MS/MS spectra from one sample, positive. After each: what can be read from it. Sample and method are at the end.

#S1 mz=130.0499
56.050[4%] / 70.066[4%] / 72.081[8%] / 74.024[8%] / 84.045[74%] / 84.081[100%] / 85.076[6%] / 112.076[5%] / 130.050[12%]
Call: The ion is C5H8NO3+. Retention time: 1.7 min.

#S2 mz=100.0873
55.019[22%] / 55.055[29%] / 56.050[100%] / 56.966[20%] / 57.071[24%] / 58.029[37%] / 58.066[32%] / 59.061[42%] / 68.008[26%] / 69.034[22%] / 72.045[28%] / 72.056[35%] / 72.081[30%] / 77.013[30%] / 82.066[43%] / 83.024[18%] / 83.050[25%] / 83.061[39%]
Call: Best ion formula, uncertain: C4H10N3+. Retention time: 1.8 min.

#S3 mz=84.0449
56.050[18%] C3H6N+ loss of CO / 84.045[100%] precursor
Call: Likely formula C4H5NO ([M+H]+, ion C4H6NO+). Retention time: 1.8 min.

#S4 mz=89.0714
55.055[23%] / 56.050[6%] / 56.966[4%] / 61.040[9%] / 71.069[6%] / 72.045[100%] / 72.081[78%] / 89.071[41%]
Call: Likely formula C3H8N2O ([M+H]+, ion C3H9N2O+). Retention time: 1.8 min.

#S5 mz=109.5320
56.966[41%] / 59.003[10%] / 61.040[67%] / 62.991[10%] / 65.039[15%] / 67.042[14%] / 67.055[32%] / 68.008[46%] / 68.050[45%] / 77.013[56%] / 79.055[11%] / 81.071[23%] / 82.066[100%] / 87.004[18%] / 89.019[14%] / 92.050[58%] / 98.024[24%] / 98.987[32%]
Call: No confident formula. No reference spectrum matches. Retention time: 1.8 min.

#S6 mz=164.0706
55.019[2%] C3H3O+ / 91.055[3%] C7H7+ loss of C2H3NO2 / 93.045[2%] / 94.066[1%] C6H8N+ loss of C3H2O2 / 100.076[3%] / 105.034[1%] C7H5O+ loss of C2H5NO / 105.070[2%] C8H9+ loss of CHNO2 / 118.065[5%] C8H8N+ loss of CH2O2 / 119.049[2%] C8H7O+ loss of CH3NO / 122.060[15%] C7H8NO+ loss of C2H2O / 123.055[2%] / 136.076[4%] C8H10NO+ loss of CO / 137.071[1%] / 141.025[11%] / 146.060[8%] C9H8NO+ loss of H2O / 146.071[1%] / 147.044[4%] C9H7O2+ loss of NH3 / 164.070[100%] precursor
Call: Likely formula C9H9NO2 ([M+H]+, ion C9H10NO2+). Retention time: 1.8 min.

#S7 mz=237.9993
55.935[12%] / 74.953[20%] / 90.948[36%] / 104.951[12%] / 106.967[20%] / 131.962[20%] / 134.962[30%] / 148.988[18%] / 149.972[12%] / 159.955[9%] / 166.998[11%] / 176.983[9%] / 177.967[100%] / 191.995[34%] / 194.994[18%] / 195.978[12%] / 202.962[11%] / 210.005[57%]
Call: Likely inorganic or metal-containing ion. Retention time: 1.9 min.

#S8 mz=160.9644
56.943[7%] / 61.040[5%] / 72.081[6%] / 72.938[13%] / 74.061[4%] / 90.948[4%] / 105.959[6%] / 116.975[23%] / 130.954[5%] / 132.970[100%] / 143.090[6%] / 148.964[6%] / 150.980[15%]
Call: Likely inorganic or metal-containing ion. Retention time: 2.0 min.

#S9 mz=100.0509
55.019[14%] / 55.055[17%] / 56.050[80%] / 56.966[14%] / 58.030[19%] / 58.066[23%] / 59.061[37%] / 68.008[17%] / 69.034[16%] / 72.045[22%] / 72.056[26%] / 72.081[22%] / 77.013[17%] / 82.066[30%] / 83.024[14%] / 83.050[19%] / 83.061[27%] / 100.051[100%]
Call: Mass differences fit NH3 to 83.024, CO to 72.056. Fragments with one fitting formula: 83.050 C5H7O+, 83.024 C3H3N2O+, 72.045 C3H6NO+, 69.034 C4H5O+, 58.030 C2H4NO+, 56.050 C3H6N+, 55.055 C4H7+, 55.019 C3H3O+. No confident formula. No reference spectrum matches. Retention time: 2.0 min.

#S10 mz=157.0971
69.071[21%] C5H9+ loss of C2H4N2O2 / 70.066[62%] C4H8N+ loss of C3H5NO2 / 74.938[35%] / 83.061[17%] C4H7N2+ loss of C3H6O2 / 84.081[17%] C5H10N+ loss of C2H3NO2 / 93.070[24%] / 96.081[23%] C6H10N+ loss of CH3NO2 / 97.065[56%] C6H9O+ loss of CH4N2O / 111.056[17%] C5H7N2O+ loss of C2H6O / 111.081[19%] / 111.092[45%] C6H11N2+ loss of CH2O2 / 112.076[38%] C6H10NO+ loss of CH3NO / 113.107[33%] C6H13N2+ loss of CO2 / 114.066[100%] / 115.087[73%] C5H11N2O+ loss of C2H2O / 115.964[54%] / 139.075[20%] / 157.096[41%] precursor
Call: Likely formula C7H12N2O2 ([M+H]+, ion C7H13N2O2+). Retention time: 2.0 min.

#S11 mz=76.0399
58.030[26%] C2H4NO+ loss of H2O / 58.066[14%] / 59.037[28%] / 71.151[2%] / 76.040[100%] precursor
Call: Likely formula C2H5NO2 ([M+H]+, ion C2H6NO2+). Retention time: 2.1 min.
Candidates for C2H5NO2 [M+H]+, with the chance of each: aci-nitroethane, CC=[N+]([O-])O, p=22%; Acetohydroxamic acid, CC(=O)NO, p=11%; N-hydroxy-N-methylformamide, CN(O)C=O, p=4%; N-methoxymethanimine oxide, C=[N+]([O-])OC, p=3%; none of these, p=60%

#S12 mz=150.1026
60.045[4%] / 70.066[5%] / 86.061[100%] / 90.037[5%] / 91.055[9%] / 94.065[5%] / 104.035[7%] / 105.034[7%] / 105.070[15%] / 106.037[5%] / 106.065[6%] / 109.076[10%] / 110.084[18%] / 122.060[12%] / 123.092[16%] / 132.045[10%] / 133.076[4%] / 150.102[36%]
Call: Likely formula C8H11N3 ([M+H]+, ion C8H12N3+). Retention time: 2.2 min.

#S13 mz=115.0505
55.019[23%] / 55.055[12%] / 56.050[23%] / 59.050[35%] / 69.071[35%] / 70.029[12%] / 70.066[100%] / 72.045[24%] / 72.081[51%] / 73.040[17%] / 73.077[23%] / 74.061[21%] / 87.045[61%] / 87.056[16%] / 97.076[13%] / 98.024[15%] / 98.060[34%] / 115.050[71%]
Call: Likely formula C4H6N2O2 ([M+H]+, ion C4H7N2O2+). Retention time: 2.2 min.

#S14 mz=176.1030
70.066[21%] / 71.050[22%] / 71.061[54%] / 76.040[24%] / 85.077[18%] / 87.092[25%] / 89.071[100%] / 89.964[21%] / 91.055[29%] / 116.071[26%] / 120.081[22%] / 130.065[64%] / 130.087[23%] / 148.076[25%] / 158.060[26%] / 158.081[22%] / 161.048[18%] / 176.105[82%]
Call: Best ion formula, uncertain: C6H14N3O3+. Retention time: 2.2 min.

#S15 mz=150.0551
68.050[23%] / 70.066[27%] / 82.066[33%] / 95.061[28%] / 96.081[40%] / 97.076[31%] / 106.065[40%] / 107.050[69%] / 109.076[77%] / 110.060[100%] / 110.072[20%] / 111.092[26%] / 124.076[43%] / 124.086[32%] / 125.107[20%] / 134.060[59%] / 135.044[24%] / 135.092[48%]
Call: The ion is C8H8NO2+. Much of the strong signal is not assigned to this ion. Retention time: 2.2 min.

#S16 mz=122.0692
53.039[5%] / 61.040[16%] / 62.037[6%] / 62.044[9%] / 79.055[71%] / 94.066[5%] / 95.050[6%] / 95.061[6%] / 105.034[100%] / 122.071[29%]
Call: Fragments with one fitting formula: 53.039 C4H5+. No confident formula. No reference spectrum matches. Retention time: 2.3 min.

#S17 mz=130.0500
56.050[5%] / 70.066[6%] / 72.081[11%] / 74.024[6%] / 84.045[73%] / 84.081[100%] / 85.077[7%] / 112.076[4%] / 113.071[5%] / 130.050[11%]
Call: The ion is C5H8NO3+. Retention time: 2.3 min.

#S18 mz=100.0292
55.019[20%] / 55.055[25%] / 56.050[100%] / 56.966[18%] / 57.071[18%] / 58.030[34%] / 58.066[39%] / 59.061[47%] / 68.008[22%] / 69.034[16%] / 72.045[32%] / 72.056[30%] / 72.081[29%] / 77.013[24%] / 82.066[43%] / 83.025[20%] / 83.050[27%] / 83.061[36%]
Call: Fragments with one fitting formula: 83.025 C3H3N2O+, 58.030 C2H4NO+, 55.019 C3H3O+. No confident formula. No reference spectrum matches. Retention time: 2.3 min.

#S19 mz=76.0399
58.029[24%] C2H4NO+ loss of H2O / 58.066[13%] / 59.037[35%] / 71.152[2%] / 76.040[100%] precursor
Call: Likely formula C2H5NO2 ([M+H]+, ion C2H6NO2+). Retention time: 2.3 min.
Candidates for C2H5NO2 [M+H]+, with the chance of each: aci-nitroethane, CC=[N+]([O-])O, p=22%; Acetohydroxamic acid, CC(=O)NO, p=11%; N-hydroxy-N-methylformamide, CN(O)C=O, p=4%; N-methoxymethanimine oxide, C=[N+]([O-])OC, p=3%; none of these, p=60%

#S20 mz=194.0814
76.040[50%] C2H6NO2+ / 91.055[100%] C7H7+ / 105.034[11%] C7H5O+ loss of C3H7NO2 / 124.043[5%] / 135.044[5%] C8H7O2+ loss of C2H5NO / 152.932[4%] / 170.943[6%] / 194.078[5%]
Call: Tentatively Phenylacetylglycine, O=C(O)CNC(=O)Cc1ccccc1 or a related isomer (C10H11NO3, [M+H]+). Retention time: 2.4 min.
Candidates for C10H11NO3 [M+H]+, with the chance of each: Phenylacetylglycine, O=C(O)CNC(=O)Cc1ccccc1, p=36%; none of these, p=64%

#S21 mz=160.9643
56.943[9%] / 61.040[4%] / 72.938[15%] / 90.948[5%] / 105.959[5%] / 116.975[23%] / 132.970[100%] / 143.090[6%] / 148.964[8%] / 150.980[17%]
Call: Likely inorganic or metal-containing ion. Retention time: 2.4 min.

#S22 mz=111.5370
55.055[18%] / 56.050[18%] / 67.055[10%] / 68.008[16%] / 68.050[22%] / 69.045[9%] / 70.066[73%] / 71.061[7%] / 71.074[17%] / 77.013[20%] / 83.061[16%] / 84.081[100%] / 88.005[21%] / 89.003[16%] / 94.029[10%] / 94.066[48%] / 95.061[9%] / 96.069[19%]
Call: No confident formula. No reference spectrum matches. Retention time: 2.4 min.

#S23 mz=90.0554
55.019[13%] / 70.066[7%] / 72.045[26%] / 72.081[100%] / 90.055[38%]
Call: The ion is C3H8NO2+. Retention time: 2.5 min.

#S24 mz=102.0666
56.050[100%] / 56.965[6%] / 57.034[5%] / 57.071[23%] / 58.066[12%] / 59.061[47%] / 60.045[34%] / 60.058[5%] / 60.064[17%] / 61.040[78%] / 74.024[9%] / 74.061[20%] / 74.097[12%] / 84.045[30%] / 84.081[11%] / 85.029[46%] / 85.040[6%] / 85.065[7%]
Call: Best ion formula, uncertain: C3H8N3O+. The call may need more than this one scan. Retention time: 2.5 min.

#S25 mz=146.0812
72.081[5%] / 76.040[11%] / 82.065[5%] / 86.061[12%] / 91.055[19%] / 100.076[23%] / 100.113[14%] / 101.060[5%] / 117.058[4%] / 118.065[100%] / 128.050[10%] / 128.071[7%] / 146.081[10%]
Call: Likely formula C6H11NO3 ([M+H]+, ion C6H12NO3+). Retention time: 2.6 min.

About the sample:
Mass spectrometer: Q Exactive Plus
Preparation in this study: Compound spotted (50 uL, 10 uM), swabbed, extracted immediately in 50% ethanol; LC-MS on Q Exactive Plus, positive mode.
Sample metadata: material: carnitine standard; run type: standard; method: positive mode, Q Exactive Plus
Study: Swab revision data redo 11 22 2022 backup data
